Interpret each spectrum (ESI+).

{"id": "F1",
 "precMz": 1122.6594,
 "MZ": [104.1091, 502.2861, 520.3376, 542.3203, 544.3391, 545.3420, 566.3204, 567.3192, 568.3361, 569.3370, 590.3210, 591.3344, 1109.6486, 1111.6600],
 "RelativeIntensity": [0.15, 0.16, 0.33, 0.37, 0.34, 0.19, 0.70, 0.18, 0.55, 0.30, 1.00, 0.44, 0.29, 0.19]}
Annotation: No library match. Formula: undetermined. RT 6.4 min.

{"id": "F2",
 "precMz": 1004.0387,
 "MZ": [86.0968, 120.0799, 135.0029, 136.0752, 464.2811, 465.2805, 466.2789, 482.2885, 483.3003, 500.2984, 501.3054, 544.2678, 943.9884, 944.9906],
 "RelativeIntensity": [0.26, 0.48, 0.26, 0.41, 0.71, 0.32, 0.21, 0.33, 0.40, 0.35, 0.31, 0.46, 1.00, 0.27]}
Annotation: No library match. Formula: undetermined. Low-mass fragments fit 86.0968 C5H12N+. RT 5.3 min.

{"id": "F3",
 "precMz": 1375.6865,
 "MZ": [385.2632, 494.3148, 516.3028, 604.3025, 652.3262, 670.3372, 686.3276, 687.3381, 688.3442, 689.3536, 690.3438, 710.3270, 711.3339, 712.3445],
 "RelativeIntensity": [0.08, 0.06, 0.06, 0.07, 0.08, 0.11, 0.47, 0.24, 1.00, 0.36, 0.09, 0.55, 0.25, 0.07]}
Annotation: Ion formula probably C66H109N2O24P2+. Another ion of the same compound would help confirm this. Some main peaks are unassigned, so the spectrum may be mixed. RT 6.2 min.

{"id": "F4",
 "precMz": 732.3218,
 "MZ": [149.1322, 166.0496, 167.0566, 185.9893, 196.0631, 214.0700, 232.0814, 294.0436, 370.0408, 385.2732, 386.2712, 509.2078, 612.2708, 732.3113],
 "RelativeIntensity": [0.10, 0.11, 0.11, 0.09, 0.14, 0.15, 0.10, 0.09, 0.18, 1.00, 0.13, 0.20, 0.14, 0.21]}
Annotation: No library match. Formula: undetermined. Low-mass fragments fit 149.1322 C11H17+. RT 6.2 min.

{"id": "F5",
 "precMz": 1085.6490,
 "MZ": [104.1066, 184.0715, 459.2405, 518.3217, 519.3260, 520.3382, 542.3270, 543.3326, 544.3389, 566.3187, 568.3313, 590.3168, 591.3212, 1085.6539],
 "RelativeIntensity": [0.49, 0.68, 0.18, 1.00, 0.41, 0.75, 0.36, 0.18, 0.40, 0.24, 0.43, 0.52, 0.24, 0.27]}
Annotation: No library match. Formula: undetermined. Low-mass fragments fit 104.1066 C5H14NO+. RT 6.5 min.

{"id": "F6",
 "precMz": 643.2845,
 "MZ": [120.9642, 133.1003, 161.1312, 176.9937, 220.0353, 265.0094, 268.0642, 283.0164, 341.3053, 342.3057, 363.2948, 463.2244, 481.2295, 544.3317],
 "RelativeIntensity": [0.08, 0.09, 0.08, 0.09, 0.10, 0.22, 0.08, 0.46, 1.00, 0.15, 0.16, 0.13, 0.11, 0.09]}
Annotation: Tentatively the lipid LPI 20:4 (C29H49O12P, [M+Na]+). A better scan would help confirm this. RT 6.8 min.
Assigned peaks: 463.2244 = C23H37NaO6P+; 341.3053 = C21H41O3+; 133.1003 = C10H13+

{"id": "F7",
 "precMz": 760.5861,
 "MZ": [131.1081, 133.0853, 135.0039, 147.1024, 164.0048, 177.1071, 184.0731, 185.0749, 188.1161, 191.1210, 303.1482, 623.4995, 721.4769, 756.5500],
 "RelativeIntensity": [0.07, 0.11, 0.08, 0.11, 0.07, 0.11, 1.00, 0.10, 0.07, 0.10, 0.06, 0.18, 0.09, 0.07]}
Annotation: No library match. Formula: undetermined. Low-mass fragments fit 147.1024 C7H15O3+. RT 9.7 min.

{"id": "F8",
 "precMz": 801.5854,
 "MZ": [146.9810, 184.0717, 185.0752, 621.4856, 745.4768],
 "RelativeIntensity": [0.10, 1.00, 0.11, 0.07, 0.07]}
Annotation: Ion formula probably C47H82N2O6P+. RT 9.0 min.

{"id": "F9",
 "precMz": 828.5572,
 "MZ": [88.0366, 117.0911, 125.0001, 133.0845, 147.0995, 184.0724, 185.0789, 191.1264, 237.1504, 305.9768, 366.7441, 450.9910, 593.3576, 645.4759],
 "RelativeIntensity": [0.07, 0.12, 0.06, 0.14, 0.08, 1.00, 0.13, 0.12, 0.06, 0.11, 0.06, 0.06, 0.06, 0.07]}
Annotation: Ion formula probably C41H83NO13P+. Likely class: Glycerophospholipids. RT 8.6 min.
Assigned peaks: 645.4759 = C39H65O7+; 125.0001 = C2H6O4P+; 117.0911 = C6H13O2+

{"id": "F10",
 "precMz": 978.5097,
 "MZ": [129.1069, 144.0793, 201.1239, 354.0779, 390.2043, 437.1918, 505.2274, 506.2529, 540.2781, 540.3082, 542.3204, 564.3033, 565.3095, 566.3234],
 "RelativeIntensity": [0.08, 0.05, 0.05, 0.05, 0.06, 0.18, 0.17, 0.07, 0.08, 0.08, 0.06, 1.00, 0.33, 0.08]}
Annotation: Ion formula probably C44H88KNNaO14P2+. Another ion of the same compound would help confirm this. RT 6.1 min.

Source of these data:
Organism: Mus musculus
MS platform: maXis 4G
Study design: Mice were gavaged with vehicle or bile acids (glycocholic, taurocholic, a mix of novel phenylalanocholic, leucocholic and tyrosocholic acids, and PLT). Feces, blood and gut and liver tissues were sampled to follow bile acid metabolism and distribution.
Treatment: glycocholic acid gavage
Material: liver
Extract: methanol-water (7:3)
Title: Bile acids gavage experiment
Repository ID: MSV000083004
